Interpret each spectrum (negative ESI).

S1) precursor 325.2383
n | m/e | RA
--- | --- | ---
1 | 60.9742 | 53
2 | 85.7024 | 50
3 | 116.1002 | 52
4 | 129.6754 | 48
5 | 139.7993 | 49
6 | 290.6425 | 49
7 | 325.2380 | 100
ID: The ion is C19H33O4-. This ion alone may not settle the call. Much of the strong signal is not assigned to this ion. The spectrum may be mixed. It comes off at 0.1 min. CE 30.

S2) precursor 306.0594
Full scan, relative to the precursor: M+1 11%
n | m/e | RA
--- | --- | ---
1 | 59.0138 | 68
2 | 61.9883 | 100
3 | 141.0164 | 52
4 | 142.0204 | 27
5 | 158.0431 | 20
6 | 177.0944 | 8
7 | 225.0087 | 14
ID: Ranked ion formulas (unconfirmed): C12H11F3NO5- (score 0.41, explains 72%). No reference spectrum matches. It comes off at 0.7 min. CE 30.

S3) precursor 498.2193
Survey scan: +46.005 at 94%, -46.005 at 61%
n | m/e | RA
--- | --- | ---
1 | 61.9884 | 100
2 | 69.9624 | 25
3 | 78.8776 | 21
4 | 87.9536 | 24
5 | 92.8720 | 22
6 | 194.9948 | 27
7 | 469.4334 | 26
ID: Ranked ion formulas (unconfirmed): C21H40NO8S2- (score 0.09, explains 38%). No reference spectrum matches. It comes off at 0.3 min. CE 30.

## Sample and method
Sample origin: Caenorhabditis elegans
Instrument: Thermo Orbitrap ID-X Tribrid
Study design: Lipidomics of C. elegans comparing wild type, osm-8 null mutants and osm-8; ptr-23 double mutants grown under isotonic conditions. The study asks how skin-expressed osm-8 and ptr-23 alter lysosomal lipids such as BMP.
Sample metadata: time: day 1 adult; medium: NGM plates with OP50, 51 mM NaCl; material: whole worms (day 1 adults); genotype: osm-8(dr170) mutant; method: negative mode lipidomics, C18
Data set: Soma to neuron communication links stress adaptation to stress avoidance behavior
